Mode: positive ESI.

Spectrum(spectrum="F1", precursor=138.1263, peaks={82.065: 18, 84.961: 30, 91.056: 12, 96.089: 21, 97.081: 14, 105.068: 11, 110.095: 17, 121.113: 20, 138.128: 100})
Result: Best ion formula, uncertain: C9H16N+. A better scan would help confirm this. RT 4.7 min.

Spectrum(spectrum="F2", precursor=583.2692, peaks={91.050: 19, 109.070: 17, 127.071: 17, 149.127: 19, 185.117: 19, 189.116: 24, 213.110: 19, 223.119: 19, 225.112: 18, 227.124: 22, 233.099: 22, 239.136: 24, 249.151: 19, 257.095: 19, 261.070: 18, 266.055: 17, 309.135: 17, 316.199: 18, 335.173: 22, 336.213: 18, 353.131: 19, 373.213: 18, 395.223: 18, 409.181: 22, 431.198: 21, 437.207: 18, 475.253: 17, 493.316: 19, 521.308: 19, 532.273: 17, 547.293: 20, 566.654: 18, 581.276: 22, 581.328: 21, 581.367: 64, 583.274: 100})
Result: Precursor loses HCl to 547.293, C6H10O4 to 437.207. Fragments with one fitting formula: 149.127 C6H17N2O2+. RT 4.7 min.

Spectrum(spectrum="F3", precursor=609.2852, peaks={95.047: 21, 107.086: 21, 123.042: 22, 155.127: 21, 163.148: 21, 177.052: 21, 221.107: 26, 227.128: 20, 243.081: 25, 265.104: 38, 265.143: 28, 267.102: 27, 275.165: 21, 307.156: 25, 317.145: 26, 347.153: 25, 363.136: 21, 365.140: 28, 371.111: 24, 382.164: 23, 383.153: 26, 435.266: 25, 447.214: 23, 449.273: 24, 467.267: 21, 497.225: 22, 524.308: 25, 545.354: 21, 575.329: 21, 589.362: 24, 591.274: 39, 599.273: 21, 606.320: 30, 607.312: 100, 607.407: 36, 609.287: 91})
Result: Precursor loses H2O to 591.274. Fragments with one fitting formula: 107.086 C8H11+. RT 4.9 min.

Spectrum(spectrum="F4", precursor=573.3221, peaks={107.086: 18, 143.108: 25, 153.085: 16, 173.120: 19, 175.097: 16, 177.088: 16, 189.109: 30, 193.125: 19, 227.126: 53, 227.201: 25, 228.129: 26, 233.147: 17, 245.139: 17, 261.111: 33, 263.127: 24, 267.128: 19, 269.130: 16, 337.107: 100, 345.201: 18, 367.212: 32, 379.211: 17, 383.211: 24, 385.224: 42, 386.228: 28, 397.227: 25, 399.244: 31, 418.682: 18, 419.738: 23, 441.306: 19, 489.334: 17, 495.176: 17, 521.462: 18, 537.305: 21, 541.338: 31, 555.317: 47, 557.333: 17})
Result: Precursor loses H2O to 555.317, 2 H2O to 537.305. Fragments with one fitting formula: 107.086 C8H11+. RT 5.4 min.

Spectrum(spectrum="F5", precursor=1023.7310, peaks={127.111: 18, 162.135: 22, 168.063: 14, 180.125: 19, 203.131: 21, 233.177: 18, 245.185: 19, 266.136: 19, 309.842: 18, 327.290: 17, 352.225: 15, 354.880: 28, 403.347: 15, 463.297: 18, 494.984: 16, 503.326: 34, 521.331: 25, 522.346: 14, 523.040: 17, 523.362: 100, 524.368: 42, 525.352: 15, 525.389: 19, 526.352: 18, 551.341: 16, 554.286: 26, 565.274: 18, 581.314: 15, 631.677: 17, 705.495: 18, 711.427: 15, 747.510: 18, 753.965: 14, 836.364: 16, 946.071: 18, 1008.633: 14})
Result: Composition C56H104NaO14+; not identified further. Another ion of the same compound would help confirm this. Some main peaks are unassigned, so the spectrum may be mixed. RT 7.8 min.

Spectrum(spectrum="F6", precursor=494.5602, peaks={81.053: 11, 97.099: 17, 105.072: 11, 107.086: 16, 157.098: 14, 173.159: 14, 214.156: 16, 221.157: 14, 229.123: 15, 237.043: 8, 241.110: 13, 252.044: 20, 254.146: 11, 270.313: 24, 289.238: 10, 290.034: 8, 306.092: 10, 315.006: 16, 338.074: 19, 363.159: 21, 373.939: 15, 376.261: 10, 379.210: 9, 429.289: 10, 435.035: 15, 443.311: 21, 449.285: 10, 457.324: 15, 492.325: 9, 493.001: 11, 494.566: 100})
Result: Best ion formula, uncertain: C34H72N+. A better scan would help confirm this. Some main peaks are unassigned, so the spectrum may be mixed. RT 7.9 min.

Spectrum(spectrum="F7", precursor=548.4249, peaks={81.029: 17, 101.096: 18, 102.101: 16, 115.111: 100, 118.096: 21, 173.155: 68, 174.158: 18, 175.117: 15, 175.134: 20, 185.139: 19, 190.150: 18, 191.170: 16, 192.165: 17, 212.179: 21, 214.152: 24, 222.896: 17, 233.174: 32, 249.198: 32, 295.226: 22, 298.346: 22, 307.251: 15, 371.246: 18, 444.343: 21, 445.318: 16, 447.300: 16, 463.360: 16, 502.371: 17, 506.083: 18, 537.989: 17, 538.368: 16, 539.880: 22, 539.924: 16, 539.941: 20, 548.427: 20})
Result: Fragments with one fitting formula: 118.096 C4H12N3O+, 102.101 C4H12N3+. RT 8.4 min.

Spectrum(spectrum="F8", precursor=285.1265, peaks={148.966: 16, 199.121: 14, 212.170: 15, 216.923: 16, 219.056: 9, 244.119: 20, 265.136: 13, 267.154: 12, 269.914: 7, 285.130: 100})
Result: Best ion formula, uncertain: C13H21N2O3S+. RT 9.9 min.

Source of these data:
Acquired on: maXis
Sample: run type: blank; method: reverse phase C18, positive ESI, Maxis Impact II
Title: Lululemon clothes study
MassIVE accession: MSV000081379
